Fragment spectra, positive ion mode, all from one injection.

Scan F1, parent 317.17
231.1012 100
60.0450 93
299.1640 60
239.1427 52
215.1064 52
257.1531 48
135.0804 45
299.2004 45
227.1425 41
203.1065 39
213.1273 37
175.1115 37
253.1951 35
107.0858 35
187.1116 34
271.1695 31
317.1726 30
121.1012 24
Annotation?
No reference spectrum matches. No confident formula. Low-mass fragments fit 135.0804 C9H11O+, 107.0858 C8H11+, 60.0450 C2H6NO+. RT 288 s.

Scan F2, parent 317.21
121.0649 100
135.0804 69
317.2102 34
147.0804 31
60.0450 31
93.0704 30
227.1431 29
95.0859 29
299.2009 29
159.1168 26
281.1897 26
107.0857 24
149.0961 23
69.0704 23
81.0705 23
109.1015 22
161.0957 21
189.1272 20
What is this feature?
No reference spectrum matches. No confident formula. Low-mass fragments fit 149.0961 C10H13O+, 135.0804 C9H11O+, 121.0649 C8H9O+, 109.1015 C8H13+, 107.0857 C8H11+, 95.0859 C7H11+, 93.0704 C7H9+, 81.0705 C6H9+, 69.0704 C5H9+, 60.0450 C2H6NO+. RT 281 s.

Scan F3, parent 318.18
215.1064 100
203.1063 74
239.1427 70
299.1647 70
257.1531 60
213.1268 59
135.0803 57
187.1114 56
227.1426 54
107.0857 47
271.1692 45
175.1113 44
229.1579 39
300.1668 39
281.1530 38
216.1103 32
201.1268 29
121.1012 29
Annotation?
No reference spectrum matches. No confident formula. Low-mass fragments fit 135.0803 C9H11O+, 107.0857 C8H11+. RT 285 s.

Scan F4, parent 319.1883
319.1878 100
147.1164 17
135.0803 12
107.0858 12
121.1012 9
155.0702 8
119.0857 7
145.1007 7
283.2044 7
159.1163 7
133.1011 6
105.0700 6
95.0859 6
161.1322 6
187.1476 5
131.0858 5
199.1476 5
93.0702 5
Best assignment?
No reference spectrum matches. No confident formula. Low-mass fragments fit 161.1322 C12H17+, 155.0702 C8H11O3+, 147.1164 C11H15+, 135.0803 C9H11O+, 119.0857 C9H11+, 107.0858 C8H11+, 105.0700 C8H9+, 95.0859 C7H11+, 93.0702 C7H9+. RT 279 s.

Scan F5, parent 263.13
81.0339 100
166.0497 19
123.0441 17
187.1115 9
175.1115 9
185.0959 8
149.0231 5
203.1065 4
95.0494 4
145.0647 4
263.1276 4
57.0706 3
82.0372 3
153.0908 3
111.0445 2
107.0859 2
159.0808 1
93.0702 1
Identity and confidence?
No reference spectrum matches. No confident formula. Low-mass fragments fit 81.0339 C5H5O+. RT 278 s.

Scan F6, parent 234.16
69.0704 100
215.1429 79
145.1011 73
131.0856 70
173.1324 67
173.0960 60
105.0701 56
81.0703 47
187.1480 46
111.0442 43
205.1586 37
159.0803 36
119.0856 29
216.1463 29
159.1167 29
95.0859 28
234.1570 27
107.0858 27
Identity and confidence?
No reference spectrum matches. No confident formula. Low-mass fragments fit 173.1324 C13H17+, 131.0856 C10H11+, 119.0856 C9H11+, 107.0858 C8H11+, 105.0701 C8H9+, 95.0859 C7H11+, 81.0703 C6H9+, 69.0704 C5H9+. RT 283 s.

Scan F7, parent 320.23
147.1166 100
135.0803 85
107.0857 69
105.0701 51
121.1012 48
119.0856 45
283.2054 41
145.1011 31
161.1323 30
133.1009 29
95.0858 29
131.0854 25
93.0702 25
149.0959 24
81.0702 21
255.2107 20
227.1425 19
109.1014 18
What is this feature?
Ion formula probably C20H31O3+. The selected precursor is its M+1 isotope peak. RT 276 s.

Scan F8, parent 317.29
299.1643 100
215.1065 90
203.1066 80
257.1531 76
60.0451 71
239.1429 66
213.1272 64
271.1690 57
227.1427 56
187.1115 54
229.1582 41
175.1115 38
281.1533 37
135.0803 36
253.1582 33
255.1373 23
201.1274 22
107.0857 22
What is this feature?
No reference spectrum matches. No confident formula. Low-mass fragments fit 107.0857 C8H11+. RT 286 s.

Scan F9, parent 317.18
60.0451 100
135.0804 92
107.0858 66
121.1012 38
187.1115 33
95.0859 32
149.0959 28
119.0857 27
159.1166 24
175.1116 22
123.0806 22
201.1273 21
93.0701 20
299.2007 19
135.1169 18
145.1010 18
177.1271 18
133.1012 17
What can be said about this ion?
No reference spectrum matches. No confident formula. Low-mass fragments fit 135.1169 C10H15+, 123.0806 C8H11O+, 119.0857 C9H11+, 107.0858 C8H11+, 95.0859 C7H11+, 93.0701 C7H9+. RT 284 s.

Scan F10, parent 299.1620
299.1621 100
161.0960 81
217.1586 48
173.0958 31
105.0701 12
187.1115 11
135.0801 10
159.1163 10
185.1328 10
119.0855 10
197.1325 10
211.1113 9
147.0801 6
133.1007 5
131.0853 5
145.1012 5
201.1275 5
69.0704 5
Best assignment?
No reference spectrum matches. No confident formula. Low-mass fragments fit 135.0801 C9H11O+, 131.0853 C10H11+, 119.0855 C9H11+, 105.0701 C8H9+, 69.0704 C5H9+. RT 277 s.

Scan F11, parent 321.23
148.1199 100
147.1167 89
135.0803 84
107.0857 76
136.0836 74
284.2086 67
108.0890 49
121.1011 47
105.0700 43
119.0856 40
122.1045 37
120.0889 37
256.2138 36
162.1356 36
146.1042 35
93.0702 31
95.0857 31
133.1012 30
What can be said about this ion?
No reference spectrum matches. No confident formula. Low-mass fragments fit 147.1167 C11H15+, 119.0856 C9H11+, 107.0857 C8H11+, 105.0700 C8H9+, 95.0857 C7H11+, 93.0702 C7H9+. RT 274 s.

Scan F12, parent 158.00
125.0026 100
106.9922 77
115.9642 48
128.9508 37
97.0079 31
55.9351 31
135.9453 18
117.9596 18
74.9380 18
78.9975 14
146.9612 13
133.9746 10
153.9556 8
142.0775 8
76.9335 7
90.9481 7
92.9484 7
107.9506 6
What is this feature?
Likely inorganic or metal-containing ion. RT 275 s.

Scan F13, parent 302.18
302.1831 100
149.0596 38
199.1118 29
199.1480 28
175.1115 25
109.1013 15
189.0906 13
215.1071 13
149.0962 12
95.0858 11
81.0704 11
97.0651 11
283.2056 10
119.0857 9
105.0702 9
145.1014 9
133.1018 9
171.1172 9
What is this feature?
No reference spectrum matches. No confident formula. Low-mass fragments fit 109.1013 C8H13+, 97.0651 C6H9O+, 95.0858 C7H11+, 81.0704 C6H9+. RT 284 s.

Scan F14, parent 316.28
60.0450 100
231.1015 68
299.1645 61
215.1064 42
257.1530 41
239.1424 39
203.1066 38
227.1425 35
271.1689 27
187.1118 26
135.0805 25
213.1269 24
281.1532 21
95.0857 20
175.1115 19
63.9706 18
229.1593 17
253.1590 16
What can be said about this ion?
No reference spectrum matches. No confident formula. Low-mass fragments fit 95.0857 C7H11+, 60.0450 C2H6NO+. RT 287 s.

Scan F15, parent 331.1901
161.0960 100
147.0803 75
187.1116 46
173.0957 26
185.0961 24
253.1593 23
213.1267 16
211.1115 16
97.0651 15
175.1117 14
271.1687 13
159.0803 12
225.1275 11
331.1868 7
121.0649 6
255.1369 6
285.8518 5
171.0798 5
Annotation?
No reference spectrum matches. No confident formula. Low-mass fragments fit 121.0649 C8H9O+, 97.0651 C6H9O+. RT 275 s.

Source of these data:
Source: Euphorbiaceae
MS platform: Q-Exactive Plus
Preparation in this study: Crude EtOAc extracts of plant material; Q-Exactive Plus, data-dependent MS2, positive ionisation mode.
Sample: method: Q-Exactive Plus, ddMS2, positive mode; material: plant crude extract; extract: ethyl acetate; setting: New Caledonia
Project: New Caledonian Euphorbiaceae part1
Repository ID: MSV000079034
